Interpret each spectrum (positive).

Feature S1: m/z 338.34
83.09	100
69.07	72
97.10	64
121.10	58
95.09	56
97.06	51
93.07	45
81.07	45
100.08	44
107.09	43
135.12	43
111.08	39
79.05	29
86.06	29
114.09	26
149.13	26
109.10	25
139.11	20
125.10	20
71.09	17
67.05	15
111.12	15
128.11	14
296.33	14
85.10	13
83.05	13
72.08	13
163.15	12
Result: C22H44NO+; most likely C22H43NO as [M+H]+. No structure assigned. This scan alone may not settle the call. Eluted at 593 s.

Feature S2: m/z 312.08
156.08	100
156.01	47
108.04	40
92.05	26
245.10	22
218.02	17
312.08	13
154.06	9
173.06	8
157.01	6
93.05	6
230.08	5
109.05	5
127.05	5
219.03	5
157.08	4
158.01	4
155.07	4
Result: Tentatively Sulfadimethoxine, COc1cc(NS(=O)(=O)c2ccc(N)cc2)nc(OC)n1 (C12H14N4O4S, [M+H]+). What was isolated is the M+1 isotope of that ion. Eluted at 265 s.

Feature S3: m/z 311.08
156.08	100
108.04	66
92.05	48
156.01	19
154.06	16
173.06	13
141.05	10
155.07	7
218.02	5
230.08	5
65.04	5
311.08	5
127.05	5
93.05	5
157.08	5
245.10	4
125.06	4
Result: Likely Sulfadimethoxine, COc1cc(NS(=O)(=O)c2ccc(N)cc2)nc(OC)n1 (C12H14N4O4S, [M+H]+). Likely class: Benzene and substituted derivatives. Eluted at 260 s.
Chance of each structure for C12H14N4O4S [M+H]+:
- 0.77 Sulfadimethoxine, COc1cc(NS(=O)(=O)c2ccc(N)cc2)nc(OC)n1
- 0.09 sulphamoprine, COc1cc(OC)nc(NS(=O)(=O)c2ccc(N)cc2)n1
- 0.05 Sulfadoxine, COc1ncnc(NS(=O)(=O)c2ccc(N)cc2)c1OC
- 0.09 not listed

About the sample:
MS platform: maXis
Study design: Stool and serum metabolomes of patients with inflammatory bowel disease (Crohn's disease, ulcerative colitis) and healthy controls were profiled by untargeted LC-MS/MS. The design compares disease groups and sample types to find molecular signatures of Crohn's disease location and severity.
Run type: blank
Dataset: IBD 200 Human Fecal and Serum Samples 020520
